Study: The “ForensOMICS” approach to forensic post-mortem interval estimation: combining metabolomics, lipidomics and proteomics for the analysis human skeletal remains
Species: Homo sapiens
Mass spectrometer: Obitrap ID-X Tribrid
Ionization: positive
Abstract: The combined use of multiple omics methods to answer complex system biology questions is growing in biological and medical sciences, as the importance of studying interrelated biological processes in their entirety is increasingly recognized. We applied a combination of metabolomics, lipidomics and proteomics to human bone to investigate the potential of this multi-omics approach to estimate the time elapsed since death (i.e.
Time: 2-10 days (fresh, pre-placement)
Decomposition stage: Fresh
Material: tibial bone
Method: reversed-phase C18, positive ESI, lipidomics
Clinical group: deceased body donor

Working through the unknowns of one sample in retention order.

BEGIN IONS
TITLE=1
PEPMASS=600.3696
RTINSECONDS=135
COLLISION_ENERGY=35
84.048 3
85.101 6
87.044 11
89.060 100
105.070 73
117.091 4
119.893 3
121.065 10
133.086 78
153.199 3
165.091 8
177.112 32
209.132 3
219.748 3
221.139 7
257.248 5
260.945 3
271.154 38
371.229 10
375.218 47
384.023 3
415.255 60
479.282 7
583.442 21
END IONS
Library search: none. No confident formula. Low-mass fragments fit 121.065 C8H9O+, 105.070 C8H9+, 89.060 C4H9O2+, 87.044 C4H7O2+, 85.101 C6H13+. The spectrum may be mixed.

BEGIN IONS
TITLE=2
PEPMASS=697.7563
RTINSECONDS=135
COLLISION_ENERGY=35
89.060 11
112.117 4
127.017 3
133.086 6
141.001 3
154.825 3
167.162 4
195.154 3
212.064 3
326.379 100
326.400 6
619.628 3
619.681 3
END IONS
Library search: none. No confident formula. Low-mass fragments fit 89.060 C4H9O2+. The spectrum may be mixed.

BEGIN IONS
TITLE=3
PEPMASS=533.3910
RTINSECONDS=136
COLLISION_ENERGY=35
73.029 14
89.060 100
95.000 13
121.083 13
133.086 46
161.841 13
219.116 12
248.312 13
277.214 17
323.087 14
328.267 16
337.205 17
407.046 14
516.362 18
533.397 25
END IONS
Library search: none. No confident formula. Low-mass fragments fit 89.060 C4H9O2+, 73.029 C3H5O2+. The spectrum may be mixed.

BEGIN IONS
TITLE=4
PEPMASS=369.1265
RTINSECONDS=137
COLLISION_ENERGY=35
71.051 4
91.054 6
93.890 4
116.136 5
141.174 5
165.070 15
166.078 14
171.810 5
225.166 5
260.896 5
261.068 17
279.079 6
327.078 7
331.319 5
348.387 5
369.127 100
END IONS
Peaks explained: 327.078 C18H16O4P+, 261.068 C14H14O3P+, 165.070 C13H9+. [M+H]+ of C21H21O4P; a weak lead is Tris(4-methylphenyl) phosphate, Cc1ccc(OP(=O)(Oc2ccc(C)cc2)Oc2ccc(C)cc2)cc1 or something close to it. Class: Organic phosphoric acids and derivatives. Confidence 0.56.
Candidates for C21H21O4P [M+H]+, with the chance of each: Tris(4-methylphenyl) phosphate, Cc1ccc(OP(=O)(Oc2ccc(C)cc2)Oc2ccc(C)cc2)cc1: 34% | Tri-o-tolyl phosphate, Cc1ccccc1OP(=O)(Oc1ccccc1C)Oc1ccccc1C: 21% | Tri-m-Tolyl Phosphate, Cc1cccc(OP(=O)(Oc2cccc(C)c2)Oc2cccc(C)c2)c1: 10% | Cc1ccc(OP(=O)(Oc2cccc(C)c2)Oc2cccc(C)c2)cc1: 8% | (3-methylphenyl) bis(4-methylphenyl) phosphate, Cc1ccc(OP(=O)(Oc2ccc(C)cc2)Oc2cccc(C)c2)cc1: 8% | not listed: 19%

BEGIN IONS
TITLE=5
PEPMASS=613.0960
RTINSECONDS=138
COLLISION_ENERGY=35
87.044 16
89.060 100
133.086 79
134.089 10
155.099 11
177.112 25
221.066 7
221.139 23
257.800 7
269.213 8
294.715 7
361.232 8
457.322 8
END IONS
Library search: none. Formula candidates: C30H22NaO13+ (63% of fragment height). The first would be C30H22O13 as [M+Na]+. Under C30H22NaO13+: fragment formulas: 89.060 C4H9O2+, 87.044 C4H7O2+. The spectrum may be mixed.

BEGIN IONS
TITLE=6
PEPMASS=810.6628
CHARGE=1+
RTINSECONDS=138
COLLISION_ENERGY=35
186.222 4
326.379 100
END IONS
Ion formula probably C51H88NO6+. Confidence 0.71.

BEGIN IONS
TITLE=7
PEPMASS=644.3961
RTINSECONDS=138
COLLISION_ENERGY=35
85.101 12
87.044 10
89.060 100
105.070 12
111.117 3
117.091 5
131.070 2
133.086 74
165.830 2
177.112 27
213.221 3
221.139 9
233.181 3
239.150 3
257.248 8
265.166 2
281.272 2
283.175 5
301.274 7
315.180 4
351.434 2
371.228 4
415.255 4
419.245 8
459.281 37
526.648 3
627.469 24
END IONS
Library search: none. No confident formula. Low-mass fragments fit 105.070 C8H9+, 89.060 C4H9O2+, 87.044 C4H7O2+, 85.101 C6H13+. The spectrum may be mixed.

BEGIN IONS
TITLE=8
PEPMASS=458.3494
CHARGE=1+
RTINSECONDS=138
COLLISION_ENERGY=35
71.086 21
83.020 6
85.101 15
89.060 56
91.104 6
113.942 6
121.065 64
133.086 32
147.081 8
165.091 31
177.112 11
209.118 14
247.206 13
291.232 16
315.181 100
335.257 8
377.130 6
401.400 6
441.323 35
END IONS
[M+NH4]+ of C25H44O6; a weak lead is CCCCCCCCCc1ccc(OCCOCCOCCOCCOCCO)cc1 or something close to it. Class: Benzene and substituted derivatives. Confidence 0.51.
Candidates for C25H44O6 [M+NH4]+, with the chance of each: CCCCCCC(C)(C)c1ccc(OCCOCCOCCOCCOCCO)cc1: 28% | CCCCCCCCCc1ccc(OCCOCCOCCOCCOCCO)cc1: 14% | not listed: 58%

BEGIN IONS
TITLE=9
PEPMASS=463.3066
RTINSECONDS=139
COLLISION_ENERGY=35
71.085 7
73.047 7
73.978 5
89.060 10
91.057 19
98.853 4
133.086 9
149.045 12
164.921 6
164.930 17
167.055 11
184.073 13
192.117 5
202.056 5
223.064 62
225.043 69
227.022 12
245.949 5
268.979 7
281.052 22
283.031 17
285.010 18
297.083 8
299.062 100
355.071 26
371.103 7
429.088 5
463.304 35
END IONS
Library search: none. No confident formula. Low-mass fragments fit 89.060 C4H9O2+, 71.085 C5H11+.

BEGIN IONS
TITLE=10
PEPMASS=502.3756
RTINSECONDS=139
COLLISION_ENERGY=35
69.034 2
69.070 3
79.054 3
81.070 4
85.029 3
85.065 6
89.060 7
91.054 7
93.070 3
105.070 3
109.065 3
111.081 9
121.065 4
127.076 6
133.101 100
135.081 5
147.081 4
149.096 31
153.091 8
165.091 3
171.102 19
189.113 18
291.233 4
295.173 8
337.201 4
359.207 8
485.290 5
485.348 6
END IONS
Ion formula probably C27H52NO7+. Confidence 0.59. The spectrum may be mixed.
Candidates for C27H48O7 [M+NH4]+, with the chance of each: CCCCCCCCCc1ccc(OCCOCCOCCOCCOCCOCCO)cc1: 41% | not listed: 59%

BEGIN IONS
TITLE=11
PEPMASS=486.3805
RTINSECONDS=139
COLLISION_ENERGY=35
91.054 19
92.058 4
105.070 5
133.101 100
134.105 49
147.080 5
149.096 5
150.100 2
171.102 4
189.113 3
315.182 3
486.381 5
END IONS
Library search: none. No confident formula. Low-mass fragments fit 149.096 C10H13O+, 105.070 C8H9+, 91.054 C7H7+. The spectrum may be mixed.

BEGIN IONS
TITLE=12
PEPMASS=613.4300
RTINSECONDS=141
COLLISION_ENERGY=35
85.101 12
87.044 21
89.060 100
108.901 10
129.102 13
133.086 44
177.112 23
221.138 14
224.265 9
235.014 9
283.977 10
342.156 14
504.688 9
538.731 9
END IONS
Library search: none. Formula candidates: C30H57N6O7+ (74% of fragment height). Low-mass fragments fit 129.102 C6H13N2O+, 89.060 C4H9O2+, 87.044 C4H7O2+, 85.101 C6H13+. The spectrum may be mixed.

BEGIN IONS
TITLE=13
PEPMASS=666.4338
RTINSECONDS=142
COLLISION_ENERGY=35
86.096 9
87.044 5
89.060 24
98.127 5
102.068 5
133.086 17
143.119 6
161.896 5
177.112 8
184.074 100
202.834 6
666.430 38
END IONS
Fragments: 184.074 C5H15NO4P+, 177.112 C8H17O4+, 89.060 C4H9O2+, 86.096 C5H12N+. Ion formula probably C33H65NO10P+. Class: Glycerophospholipids. Confidence 0.77. The spectrum may be mixed.

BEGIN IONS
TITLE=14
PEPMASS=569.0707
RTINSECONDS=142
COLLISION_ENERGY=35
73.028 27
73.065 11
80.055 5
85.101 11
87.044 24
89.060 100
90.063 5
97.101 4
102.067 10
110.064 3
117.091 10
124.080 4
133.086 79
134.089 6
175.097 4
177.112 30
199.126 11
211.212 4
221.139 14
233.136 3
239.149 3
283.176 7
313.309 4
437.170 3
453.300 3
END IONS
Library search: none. Formula candidates: C24H22ClO14+ (79% of fragment height). Low-mass fragments fit 89.060 C4H9O2+, 87.044 C4H7O2+, 85.101 C6H13+, 73.065 C4H9O+, 73.028 C3H5O2+. The spectrum may be mixed.

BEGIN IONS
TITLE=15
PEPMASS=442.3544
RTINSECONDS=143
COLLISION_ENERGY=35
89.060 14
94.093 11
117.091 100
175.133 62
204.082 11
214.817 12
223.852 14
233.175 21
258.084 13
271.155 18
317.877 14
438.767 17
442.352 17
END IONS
Ion formula probably C25H48NO5+. The call may need more than this one scan. Confidence 0.61. The spectrum may be mixed.

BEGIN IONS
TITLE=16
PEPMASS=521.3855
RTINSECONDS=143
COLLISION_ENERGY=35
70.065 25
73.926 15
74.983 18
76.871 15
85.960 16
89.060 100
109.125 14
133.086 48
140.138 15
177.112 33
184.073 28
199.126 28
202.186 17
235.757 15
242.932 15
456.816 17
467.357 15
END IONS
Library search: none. No confident formula. Low-mass fragments fit 89.060 C4H9O2+, 70.065 C4H8N+.

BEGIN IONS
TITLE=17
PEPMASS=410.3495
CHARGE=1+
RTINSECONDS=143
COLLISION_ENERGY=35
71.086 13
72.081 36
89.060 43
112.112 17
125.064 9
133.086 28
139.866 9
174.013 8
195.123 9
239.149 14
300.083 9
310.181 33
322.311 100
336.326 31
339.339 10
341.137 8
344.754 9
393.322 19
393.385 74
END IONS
Composition C21H48NO6+; not identified further. This scan alone may not settle the call. The spectrum may be mixed.

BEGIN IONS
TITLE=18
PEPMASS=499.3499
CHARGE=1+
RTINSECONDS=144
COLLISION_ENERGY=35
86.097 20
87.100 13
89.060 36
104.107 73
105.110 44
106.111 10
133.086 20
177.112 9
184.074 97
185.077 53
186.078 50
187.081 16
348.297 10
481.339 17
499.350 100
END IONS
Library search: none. No confident formula. Low-mass fragments fit 104.107 C5H14NO+, 89.060 C4H9O2+, 86.097 C5H12N+. The spectrum may be mixed.

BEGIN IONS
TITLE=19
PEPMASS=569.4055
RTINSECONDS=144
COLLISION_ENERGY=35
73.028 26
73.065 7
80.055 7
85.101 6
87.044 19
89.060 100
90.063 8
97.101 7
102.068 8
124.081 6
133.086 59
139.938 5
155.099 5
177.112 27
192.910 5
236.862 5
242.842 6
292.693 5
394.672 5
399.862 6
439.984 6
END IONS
Ion formula probably C32H57O8+. Confidence 0.67. The spectrum may be mixed.
Candidates for C32H56O8 [M+H]+, with the chance of each: CC(CCC(=O)OCCOCCOCCOCCO)C1CCC2C3CC(O)C4CC(O)CCC4(C)C3CCC12C: 7% | CC(CCC(=O)OCCOCCOCCOCCO)C1CCC2C3C(O)CC4CC(O)CCC4(C)C3CCC12C: 4% | not listed: 89%
